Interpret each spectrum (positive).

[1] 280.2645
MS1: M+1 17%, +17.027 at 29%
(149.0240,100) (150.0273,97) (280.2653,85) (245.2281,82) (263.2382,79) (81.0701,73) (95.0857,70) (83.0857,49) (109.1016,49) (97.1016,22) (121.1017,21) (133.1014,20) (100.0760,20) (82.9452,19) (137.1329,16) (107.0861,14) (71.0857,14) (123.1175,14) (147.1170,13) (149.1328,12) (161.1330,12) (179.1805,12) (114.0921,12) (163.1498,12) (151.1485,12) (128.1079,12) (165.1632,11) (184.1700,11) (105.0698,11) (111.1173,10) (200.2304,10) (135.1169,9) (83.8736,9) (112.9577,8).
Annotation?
Ion formula C18H34NO+; adduct and structure open. RT = 11.3 min CE 30.
Peaks: 71.0857 C5H11+ | 81.0701 C6H9+ (loss of C12H25NO) | 83.0857 C6H11+ (loss of C12H23NO) | 95.0857 C7H11+ (loss of C11H23NO) | 97.1016 C7H13+ (loss of C11H21NO) | 100.0760 C5H10NO+ (loss of C13H24) | 105.0698 C8H9+ (loss of C10H25NO) | 107.0861 C8H11+ (loss of C10H23NO) | 109.1016 C8H13+ (loss of C10H21NO) | 111.1173 C8H15+ (loss of C10H19NO) | 114.0921 C6H12NO+ (loss of C12H22) | 121.1017 C9H13+ (loss of C9H21NO) | 123.1175 C9H15+ (loss of C9H19NO) | 128.1079 C7H14NO+ (loss of C11H20) | 133.1014 C10H13+ (loss of C8H21NO) | 135.1169 C10H15+ (loss of C8H19NO) | 137.1329 C10H17+ (loss of C8H17NO) | 147.1170 C11H15+ (loss of C7H19NO) | 149.1328 C11H17+ (loss of C7H17NO) | 151.1485 C11H19+ (loss of C7H15NO) | 179.1805 C13H23+ (loss of C5H11NO) | 184.1700 C11H22NO+ (loss of C7H12) | 245.2281 C18H29+ (loss of H2O + NH3) | 263.2382 C18H31O+ (loss of NH3) | 280.2653 precursor

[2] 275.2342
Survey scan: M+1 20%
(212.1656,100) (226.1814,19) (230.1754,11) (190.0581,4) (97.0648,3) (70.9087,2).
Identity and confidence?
C14H31N2O3+; most likely C14H27NO3 as [M+NH4]+. No structure assigned. This scan alone may not settle the call. RT = 0.5 min CE 30.
Possible structures for C14H27NO3 [M+NH4]+ (probability): 12-(dimethylamino)-12-oxododecanoic acid, CN(C)C(=O)CCCCCCCCCCC(=O)O (0.22) | 12-(ethylamino)-12-oxododecanoic acid, CCNC(=O)CCCCCCCCCCC(=O)O (0.19) | N-Lauroylglycine, CCCCCCCCCCCC(=O)NCC(=O)O (0.03) | not listed (0.56)
Peaks: 212.1656 C12H22NO2+ (loss of C2H9NO) | 226.1814 C13H24NO2+ (loss of CH7NO) | 230.1754 C12H24NO3+ (loss of C2H7N)

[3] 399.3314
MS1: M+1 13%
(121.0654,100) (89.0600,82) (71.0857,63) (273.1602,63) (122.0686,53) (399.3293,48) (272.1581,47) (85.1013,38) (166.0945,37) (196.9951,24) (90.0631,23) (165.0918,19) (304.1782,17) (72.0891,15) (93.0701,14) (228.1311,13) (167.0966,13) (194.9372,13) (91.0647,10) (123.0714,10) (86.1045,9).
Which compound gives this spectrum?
Best ion formula, uncertain: C23H44NO4+. What was isolated is the M+1 isotope of that ion. RT = 1.7 min CE 30.

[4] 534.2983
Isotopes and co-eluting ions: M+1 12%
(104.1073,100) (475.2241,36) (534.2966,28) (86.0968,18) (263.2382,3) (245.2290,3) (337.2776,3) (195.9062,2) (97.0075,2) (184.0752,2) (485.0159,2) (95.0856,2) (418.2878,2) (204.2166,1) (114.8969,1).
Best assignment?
Likely the lipid LPC 16:0 (C24H50NO7P, [M+K]+). RT = 1.5 min CE 30.
Peaks: 86.0968 C5H12N+ | 104.1073 C5H14NO+ | 475.2241 C21H41KO7P+ (loss of C3H9N) | 534.2966 precursor

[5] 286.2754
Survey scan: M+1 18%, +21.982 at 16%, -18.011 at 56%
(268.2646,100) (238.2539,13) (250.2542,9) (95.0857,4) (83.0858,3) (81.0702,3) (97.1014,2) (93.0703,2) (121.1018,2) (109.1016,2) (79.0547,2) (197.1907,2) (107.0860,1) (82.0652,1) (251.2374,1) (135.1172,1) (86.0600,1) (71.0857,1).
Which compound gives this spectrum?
C17H36NO2+; most likely C17H35NO2 as [M+H]+. No structure assigned. Likely class: Organooxygen compounds. RT = 1.1 min CE 30.
Peaks: 95.0857 C7H11+ (loss of C10H25NO2) | 238.2539 C16H32N+ (loss of CH4O2) | 250.2542 C17H32N+ (loss of 2 H2O) | 268.2646 C17H34NO+ (loss of H2O)

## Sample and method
Instrument: Thermo Q Exactive Plus Orbitrap
Sample metadata: method: CSH, positive mode; run type: pooled QC; material: Jejunum
Title: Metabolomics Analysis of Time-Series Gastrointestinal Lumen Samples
